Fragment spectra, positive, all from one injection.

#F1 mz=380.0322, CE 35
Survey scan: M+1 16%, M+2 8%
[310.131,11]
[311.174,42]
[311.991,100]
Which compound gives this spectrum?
Reads as inorganic or metal-containing ion. This scan alone may not settle the call. It comes off at 14.3 min.

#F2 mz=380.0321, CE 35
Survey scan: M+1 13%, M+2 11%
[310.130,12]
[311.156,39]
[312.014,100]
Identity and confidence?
Reads as inorganic or metal-containing ion. This scan alone may not settle the call. It comes off at 14.4 min.

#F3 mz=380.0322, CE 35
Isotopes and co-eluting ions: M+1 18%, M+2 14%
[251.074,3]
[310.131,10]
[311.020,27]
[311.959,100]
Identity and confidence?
Reads as inorganic or metal-containing ion. This scan alone may not settle the call. It comes off at 14.4 min.

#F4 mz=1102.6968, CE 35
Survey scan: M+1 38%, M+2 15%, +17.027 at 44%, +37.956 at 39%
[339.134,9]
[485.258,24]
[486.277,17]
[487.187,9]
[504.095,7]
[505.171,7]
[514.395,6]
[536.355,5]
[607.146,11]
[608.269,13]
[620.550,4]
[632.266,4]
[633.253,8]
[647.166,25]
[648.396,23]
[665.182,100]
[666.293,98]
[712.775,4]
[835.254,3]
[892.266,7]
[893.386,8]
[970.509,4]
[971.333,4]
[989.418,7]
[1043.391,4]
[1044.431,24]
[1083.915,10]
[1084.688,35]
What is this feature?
Ion formula probably C60H93N8O11+. The selected precursor is its M+1 isotope peak. It comes off at 14.5 min.

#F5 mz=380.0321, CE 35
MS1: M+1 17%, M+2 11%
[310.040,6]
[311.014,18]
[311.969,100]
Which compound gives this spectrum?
Reads as inorganic or metal-containing ion. This scan alone may not settle the call. It comes off at 14.8 min.

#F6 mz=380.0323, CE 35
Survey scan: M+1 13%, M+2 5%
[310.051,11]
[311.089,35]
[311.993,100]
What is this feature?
Reads as inorganic or metal-containing ion. This scan alone may not settle the call. It comes off at 14.8 min.

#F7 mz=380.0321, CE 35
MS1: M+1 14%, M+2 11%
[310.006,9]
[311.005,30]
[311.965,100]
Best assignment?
Reads as inorganic or metal-containing ion. This scan alone may not settle the call. It comes off at 14.8 min.

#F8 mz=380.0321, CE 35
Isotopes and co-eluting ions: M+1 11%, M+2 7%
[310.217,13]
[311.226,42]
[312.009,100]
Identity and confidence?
Reads as inorganic or metal-containing ion. This scan alone may not settle the call. It comes off at 14.9 min.

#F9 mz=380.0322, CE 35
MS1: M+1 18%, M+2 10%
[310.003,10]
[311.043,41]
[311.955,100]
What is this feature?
Reads as inorganic or metal-containing ion. This scan alone may not settle the call. It comes off at 14.9 min.

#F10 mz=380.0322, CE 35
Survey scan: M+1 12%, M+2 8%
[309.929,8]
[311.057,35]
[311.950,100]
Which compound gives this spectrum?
Reads as inorganic or metal-containing ion. It comes off at 15.0 min.

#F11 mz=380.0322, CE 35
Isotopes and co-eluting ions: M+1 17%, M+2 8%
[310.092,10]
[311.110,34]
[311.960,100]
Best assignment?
Reads as inorganic or metal-containing ion. This scan alone may not settle the call. It comes off at 15.0 min.

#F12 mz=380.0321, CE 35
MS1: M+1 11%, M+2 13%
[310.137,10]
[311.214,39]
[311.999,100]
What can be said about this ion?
Reads as inorganic or metal-containing ion. This scan alone may not settle the call. It comes off at 15.0 min.

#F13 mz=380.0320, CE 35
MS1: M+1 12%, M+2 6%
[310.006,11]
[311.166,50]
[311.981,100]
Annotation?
Reads as inorganic or metal-containing ion. This scan alone may not settle the call. It comes off at 15.1 min.

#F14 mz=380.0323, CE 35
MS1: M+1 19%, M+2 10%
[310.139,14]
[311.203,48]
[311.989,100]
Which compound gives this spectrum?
Reads as inorganic or metal-containing ion. This scan alone may not settle the call. It comes off at 15.1 min.

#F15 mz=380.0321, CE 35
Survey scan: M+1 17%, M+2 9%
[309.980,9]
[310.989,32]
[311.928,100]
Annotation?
Reads as inorganic or metal-containing ion. This scan alone may not settle the call. It comes off at 15.1 min.

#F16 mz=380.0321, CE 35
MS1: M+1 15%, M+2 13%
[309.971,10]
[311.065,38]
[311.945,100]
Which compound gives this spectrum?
Reads as inorganic or metal-containing ion. This scan alone may not settle the call. It comes off at 15.1 min.

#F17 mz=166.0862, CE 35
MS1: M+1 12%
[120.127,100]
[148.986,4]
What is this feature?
Ion formula probably C9H12NO2+. This scan alone may not settle the call. Some main peaks are unassigned, so the spectrum may be mixed. It comes off at 15.2 min.

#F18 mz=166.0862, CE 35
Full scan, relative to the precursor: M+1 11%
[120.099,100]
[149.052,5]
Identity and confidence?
Ion formula probably C9H12NO2+. This scan alone may not settle the call. Some main peaks are unassigned, so the spectrum may be mixed. It comes off at 15.2 min.

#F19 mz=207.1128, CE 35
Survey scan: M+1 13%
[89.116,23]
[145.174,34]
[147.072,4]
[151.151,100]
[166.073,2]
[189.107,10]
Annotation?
Ion formula probably C11H15N2O2+. Another ion of the same compound would help confirm this. Some main peaks are unassigned, so the spectrum may be mixed. It comes off at 15.2 min.

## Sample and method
Organism listed for the study: Spinacia oleracea
Acquired on: LTQ-FT (Thermo Fisher Scientific)
Sample: cultivar: Wasesaradaakari; treatment: UV cut film; organism: Spinacia oleracea; tissue: leaf
